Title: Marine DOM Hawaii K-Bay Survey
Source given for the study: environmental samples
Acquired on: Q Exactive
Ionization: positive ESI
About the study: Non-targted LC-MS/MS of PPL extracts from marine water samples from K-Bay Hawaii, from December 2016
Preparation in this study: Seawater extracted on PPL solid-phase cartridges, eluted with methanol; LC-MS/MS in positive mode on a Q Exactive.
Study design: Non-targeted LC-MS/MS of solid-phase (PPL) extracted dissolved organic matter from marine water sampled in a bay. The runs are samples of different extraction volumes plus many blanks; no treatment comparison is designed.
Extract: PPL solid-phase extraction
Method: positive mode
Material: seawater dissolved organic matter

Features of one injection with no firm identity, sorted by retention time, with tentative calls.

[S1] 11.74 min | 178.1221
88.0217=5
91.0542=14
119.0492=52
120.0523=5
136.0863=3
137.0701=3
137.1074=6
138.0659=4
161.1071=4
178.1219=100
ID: Composition C11H16NO+; not identified further. This scan alone may not settle the call.
Annotated peaks: 91.0542 C7H7+ (C4H9NO lost) | 119.0492 C8H7O+ (C3H9N lost) | 178.1219 precursor
Chance of each structure for C11H16NO [M]+: (2-formylphenyl)methyl-trimethylazanium, C[N+](C)(C)Cc1ccccc1C=O 7% | (3-formylphenyl)methyl-trimethylazanium, C[N+](C)(C)Cc1cccc(C=O)c1 4% | something else 89%

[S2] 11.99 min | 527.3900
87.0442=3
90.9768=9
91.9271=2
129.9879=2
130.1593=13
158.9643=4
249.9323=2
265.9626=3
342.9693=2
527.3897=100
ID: By mass alone: 130.1593 C8H20N+, 87.0442 C4H7O2+.

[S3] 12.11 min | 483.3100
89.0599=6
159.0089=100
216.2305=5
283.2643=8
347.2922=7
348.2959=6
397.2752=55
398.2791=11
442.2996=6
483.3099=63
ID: Best ion formula, uncertain: C25H48NaO5S+.
Annotated peaks: 159.0089 C4H8NaO3S+ | 283.2643 C18H35O2+ | 347.2922 C21H40NaO2+ (C4H8O3S lost) | 483.3099 precursor

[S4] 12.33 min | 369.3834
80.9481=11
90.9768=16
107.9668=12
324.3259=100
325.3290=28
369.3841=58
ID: [M+H]+ of C23H48N2O; a weak lead is Stearamidopropyl dimethylamine, CCCCCCCCCCCCCCCCCC(=O)NCCCN(C)C or something close to it. This scan alone may not settle the call.
Annotated peaks: 324.3259 C21H42NO+ (C2H7N lost) | 369.3841 precursor
Chance of each structure for C23H48N2O [M+H]+: Stearamidopropyl dimethylamine, CCCCCCCCCCCCCCCCCC(=O)NCCCN(C)C 62% | N-[3-(dimethylamino)propyl]-16-methylheptadecanamide, CC(C)CCCCCCCCCCCCCCC(=O)NCCCN(C)C 5% | something else 33%

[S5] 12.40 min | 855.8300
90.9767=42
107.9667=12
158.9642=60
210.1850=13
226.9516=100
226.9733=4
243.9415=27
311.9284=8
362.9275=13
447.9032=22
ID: Reads as salt cluster ion (C11H11NO25Na13+).

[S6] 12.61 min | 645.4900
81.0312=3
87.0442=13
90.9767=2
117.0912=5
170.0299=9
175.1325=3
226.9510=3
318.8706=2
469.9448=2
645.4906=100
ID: [M+Na]+ of C34H70O9; a weak lead is CCCCCCCCCCCCCCCCCCOCCOCCOCCOCCOCCOCCOCCOCCO or something close to it. Another ion of the same compound would help confirm this.
Annotated peaks: 81.0312 C3H6NaO+ | 87.0442 C4H7O2+ | 117.0912 C6H13O2+ | 175.1325 C9H19O3+ | 645.4906 precursor

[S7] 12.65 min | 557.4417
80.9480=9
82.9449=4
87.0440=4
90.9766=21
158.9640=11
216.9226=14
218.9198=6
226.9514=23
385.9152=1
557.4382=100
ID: Best ion formula, uncertain: C30H62NaO7+. Another ion of the same compound would help confirm this.

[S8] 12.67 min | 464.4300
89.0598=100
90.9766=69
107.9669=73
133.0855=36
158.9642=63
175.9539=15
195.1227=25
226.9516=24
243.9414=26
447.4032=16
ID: Neutral losses: NH3 to 447.4032. By mass alone: 89.0598 C4H9O2+. Possible markers: 89.0598 (polyethylene glycol unit).
